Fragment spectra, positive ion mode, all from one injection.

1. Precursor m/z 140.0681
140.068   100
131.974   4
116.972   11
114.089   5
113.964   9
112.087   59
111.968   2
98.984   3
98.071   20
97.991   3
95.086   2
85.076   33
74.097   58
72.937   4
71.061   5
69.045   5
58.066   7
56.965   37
Unassigned. RT = 2.1 min

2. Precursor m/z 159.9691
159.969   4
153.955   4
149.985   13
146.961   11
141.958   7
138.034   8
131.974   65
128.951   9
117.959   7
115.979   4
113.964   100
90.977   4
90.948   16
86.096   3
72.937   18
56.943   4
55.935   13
Likely inorganic or metal-containing ion. RT = 2.1 min

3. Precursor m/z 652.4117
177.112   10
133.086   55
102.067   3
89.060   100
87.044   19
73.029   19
[M+NH4]+ of C28H58O15, probably HO-PEG14-OH, OCCOCCOCCOCCOCCOCCOCCOCCOCCOCCOCCOCCOCCOCCO. RT = 2.0 min.
Chance of each structure for C28H58O15 [M+NH4]+: HO-PEG14-OH, OCCOCCOCCOCCOCCOCCOCCOCCOCCOCCOCCOCCOCCOCCO, p=0.84; other, p=0.16
Assigned peaks: 73.029: C3H5O2+; 87.044: C4H7O2+; 89.060: C4H9O2+; 133.086: C6H13O3+; 177.112: C8H17O4+

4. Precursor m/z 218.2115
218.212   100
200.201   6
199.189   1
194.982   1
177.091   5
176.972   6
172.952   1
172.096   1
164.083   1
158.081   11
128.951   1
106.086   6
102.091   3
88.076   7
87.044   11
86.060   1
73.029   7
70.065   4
Composition C12H28NO2+; not identified further. RT = 2.1 min.
Assigned peaks: 73.029: C3H5O2+; 87.044: C4H7O2+; 200.201: C12H26NO+; 218.212: precursor

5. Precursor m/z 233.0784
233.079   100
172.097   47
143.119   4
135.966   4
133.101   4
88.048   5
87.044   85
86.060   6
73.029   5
Unknown. RT = 2.1 min

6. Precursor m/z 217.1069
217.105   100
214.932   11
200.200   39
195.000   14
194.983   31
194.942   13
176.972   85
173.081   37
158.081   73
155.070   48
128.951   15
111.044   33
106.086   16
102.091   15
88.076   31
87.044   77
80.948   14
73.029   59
Best ion formula, uncertain: C9H14N4NaO+. The call may need more than this one scan. RT = 2.1 min

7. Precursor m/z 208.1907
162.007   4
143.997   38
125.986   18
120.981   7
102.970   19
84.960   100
Best ion formula, uncertain: C10H26NO3+. The call may need more than this one scan. Much of the strong signal is not assigned to this ion. RT = 2.1 min

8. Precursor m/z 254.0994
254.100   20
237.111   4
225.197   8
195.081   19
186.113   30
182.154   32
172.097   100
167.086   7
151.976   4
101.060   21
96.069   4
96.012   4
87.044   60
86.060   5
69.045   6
[M+Na]+ of C10H17NO5; best candidate, uncertain: 2-[acetyl(2-acetyloxyethyl)amino]ethyl acetate, CC(=O)OCCN(CCOC(C)=O)C(C)=O. RT = 2.0 min.
Chance of each structure for C10H17NO5 [M+Na]+: 2-[acetyl(2-acetyloxyethyl)amino]ethyl acetate, CC(=O)OCCN(CCOC(C)=O)C(C)=O, p=0.61; other, p=0.39
Assigned peaks: 86.060: C4H8NO+; 87.044: C4H7O2+; 101.060: C5H9O2+; 172.097: C8H14NO3+; 186.113: C9H16NO3+; 254.100: precursor

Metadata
Instrument: Q Exactive
Sample metadata: run type: blank
Study: SEED - Fpr1
Accession: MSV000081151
